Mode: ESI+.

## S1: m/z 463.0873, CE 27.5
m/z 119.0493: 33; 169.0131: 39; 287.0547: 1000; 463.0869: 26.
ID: Ion formula C21H19O12+; adduct and structure open.

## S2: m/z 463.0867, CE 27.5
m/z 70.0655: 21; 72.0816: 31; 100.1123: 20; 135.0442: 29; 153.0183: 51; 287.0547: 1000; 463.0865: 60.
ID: Ion formula C21H19O12+; adduct and structure open.

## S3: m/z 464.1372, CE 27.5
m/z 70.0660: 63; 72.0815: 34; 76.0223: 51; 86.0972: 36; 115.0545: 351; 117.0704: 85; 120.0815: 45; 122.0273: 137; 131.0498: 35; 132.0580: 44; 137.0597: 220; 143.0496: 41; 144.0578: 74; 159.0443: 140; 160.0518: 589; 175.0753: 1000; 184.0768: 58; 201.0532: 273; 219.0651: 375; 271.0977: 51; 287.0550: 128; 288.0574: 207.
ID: Fragments with one fitting formula: 117.0704 C9H9+, 115.0545 C9H7+.

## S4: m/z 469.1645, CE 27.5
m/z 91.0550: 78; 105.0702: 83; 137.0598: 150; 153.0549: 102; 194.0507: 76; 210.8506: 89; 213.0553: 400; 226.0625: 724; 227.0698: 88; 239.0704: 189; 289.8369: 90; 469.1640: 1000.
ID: Fragments with one fitting formula: 153.0549 C8H9O3+, 105.0702 C8H9+, 91.0550 C7H7+. Formula candidates: C21H29N2O8S+ (score 0.16, explains 86%).

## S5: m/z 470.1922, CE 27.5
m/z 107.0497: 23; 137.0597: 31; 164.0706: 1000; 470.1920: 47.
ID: Ion formula probably C24H28N3O7+.
Peaks: 470.1920 precursor | 164.0706 C9H10NO2+

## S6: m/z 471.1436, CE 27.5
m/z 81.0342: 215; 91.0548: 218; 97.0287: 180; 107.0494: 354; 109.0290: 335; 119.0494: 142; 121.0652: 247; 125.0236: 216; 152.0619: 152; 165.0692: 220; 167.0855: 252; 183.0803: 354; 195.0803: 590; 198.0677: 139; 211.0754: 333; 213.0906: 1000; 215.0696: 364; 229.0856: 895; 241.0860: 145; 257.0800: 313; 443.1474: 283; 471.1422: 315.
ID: Ion formula probably C28H23O7+.
Peaks: 471.1422 precursor | 241.0860 C15H13O3+ | 229.0856 C14H13O3+ | 213.0906 C14H13O2+ | 211.0754 C14H11O2+ | 198.0677 C13H10O2+• | 195.0803 C14H11O+ | 183.0803 C13H11O+ | 167.0855 C13H11+ | 152.0619 C12H8+• | 125.0236 C6H5O3+ | 121.0652 C8H9O+ | 119.0494 C8H7O+ | 109.0290 C6H5O2+ | 107.0494 C7H7O+ | 97.0287 C5H5O2+ | 91.0548 C7H7+ | 81.0342 C5H5O+
Candidates for C28H22O7 [M+H]+, with the chance of each: 14% Scirpusin a, Oc1ccc(C=Cc2cc(O)cc3c2C(c2cc(O)cc(O)c2)C(c2ccc(O)c(O)c2)O3)cc1 | 86% not listed

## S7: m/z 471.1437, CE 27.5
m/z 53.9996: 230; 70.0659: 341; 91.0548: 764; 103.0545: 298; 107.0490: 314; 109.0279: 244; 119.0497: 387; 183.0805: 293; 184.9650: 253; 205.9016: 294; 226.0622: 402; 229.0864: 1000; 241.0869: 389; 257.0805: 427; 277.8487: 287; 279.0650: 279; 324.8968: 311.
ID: Fragments with one fitting formula: 107.0490 C7H7O+, 103.0545 C8H7+, 91.0548 C7H7+. Possible markers: 91.0548 (benzyl or tropylium).

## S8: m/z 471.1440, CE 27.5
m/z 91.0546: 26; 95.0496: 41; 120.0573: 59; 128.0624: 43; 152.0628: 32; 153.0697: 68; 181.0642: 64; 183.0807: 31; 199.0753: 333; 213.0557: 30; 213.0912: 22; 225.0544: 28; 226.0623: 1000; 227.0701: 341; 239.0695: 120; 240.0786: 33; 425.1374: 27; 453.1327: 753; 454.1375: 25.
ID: C28H23O7+; most likely C28H22O7 as [M+H]+. No structure assigned.
Peaks: 227.0701 C14H11O3+ | 226.0623 C14H10O3+• | 199.0753 C13H11O2+ | 153.0697 C12H9+ | 95.0496 C6H7O+

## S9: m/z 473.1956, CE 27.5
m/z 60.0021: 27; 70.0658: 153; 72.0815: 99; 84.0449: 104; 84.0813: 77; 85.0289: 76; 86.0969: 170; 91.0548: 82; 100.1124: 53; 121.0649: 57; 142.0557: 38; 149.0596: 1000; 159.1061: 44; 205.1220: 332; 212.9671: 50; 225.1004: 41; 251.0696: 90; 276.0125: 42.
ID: Fragments with one fitting formula: 121.0649 C8H9O+, 100.1124 C6H14N+, 91.0548 C7H7+, 86.0969 C5H12N+, 85.0289 C4H5O2+, 84.0813 C5H10N+, 84.0449 C4H6NO+, 72.0815 C4H10N+, 70.0658 C4H8N+. Possible markers: 86.0969 (leucine or isoleucine immonium), 70.0658 (proline immonium).

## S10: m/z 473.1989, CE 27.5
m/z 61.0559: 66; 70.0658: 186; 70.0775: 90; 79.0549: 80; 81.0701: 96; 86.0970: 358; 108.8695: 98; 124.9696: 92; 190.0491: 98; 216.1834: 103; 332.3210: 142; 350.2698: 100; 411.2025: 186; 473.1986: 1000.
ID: Fragments with one fitting formula: 86.0970 C5H12N+, 81.0701 C6H9+, 79.0549 C6H7+, 70.0658 C4H8N+. Possible markers: 86.0970 (leucine or isoleucine immonium), 70.0658 (proline immonium).

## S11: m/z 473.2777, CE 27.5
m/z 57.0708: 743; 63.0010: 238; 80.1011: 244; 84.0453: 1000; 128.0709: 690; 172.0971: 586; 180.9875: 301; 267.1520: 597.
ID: Fragments with one fitting formula: 172.0971 C8H14NO3+, 128.0709 C6H10NO2+.

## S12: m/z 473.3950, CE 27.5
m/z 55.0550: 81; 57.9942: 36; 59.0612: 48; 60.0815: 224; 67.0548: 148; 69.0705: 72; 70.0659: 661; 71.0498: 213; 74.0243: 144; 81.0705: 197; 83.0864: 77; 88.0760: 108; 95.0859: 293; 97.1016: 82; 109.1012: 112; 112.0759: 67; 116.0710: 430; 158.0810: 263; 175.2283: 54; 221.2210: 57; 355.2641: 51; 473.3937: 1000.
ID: Fragments with one fitting formula: 116.0710 C5H10NO2+, 112.0759 C6H10NO+, 109.1012 C8H13+, 97.1016 C7H13+, 95.0859 C7H11+, 88.0760 C4H10NO+, 81.0705 C6H9+, 74.0243 C2H4NO2+, 71.0498 C4H7O+, 69.0705 C5H9+, 67.0548 C5H7+.

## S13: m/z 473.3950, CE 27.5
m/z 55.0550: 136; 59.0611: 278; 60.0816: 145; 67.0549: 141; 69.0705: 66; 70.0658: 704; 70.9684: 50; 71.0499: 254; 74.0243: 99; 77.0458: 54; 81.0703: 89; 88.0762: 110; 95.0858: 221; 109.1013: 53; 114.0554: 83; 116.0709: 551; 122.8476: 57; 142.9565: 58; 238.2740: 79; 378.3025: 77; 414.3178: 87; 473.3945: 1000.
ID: Fragments with one fitting formula: 116.0709 C5H10NO2+, 114.0554 C5H8NO2+, 109.1013 C8H13+, 95.0858 C7H11+, 88.0762 C4H10NO+, 81.0703 C6H9+, 74.0243 C2H4NO2+, 70.0658 C4H8N+, 69.0705 C5H9+, 67.0549 C5H7+. Possible markers: 70.0658 (proline immonium).

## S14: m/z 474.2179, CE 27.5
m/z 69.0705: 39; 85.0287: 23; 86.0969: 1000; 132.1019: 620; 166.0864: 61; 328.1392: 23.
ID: Fragments with one fitting formula: 132.1019 C6H14NO2+, 86.0969 C5H12N+. Possible markers: 86.0969 (leucine or isoleucine immonium). Formula candidates: C18H36NO13+ (score 0.80, explains 93%); C31H28N3O2+ (score 0.19, explains 88%).

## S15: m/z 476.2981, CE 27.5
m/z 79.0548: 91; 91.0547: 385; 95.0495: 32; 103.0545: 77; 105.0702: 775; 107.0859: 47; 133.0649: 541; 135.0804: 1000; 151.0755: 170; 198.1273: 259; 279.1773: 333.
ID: Fragments with one fitting formula: 135.0804 C9H11O+, 105.0702 C8H9+, 103.0545 C8H7+, 91.0547 C7H7+, 79.0548 C6H7+. Possible markers: 91.0547 (benzyl or tropylium). Formula candidates: C25H43NNaO6+ (score 0.21, explains 78%).

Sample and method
Organism listed for the study: Marchantia polymorpha
Mass spectrometer: Q Exactive
Title: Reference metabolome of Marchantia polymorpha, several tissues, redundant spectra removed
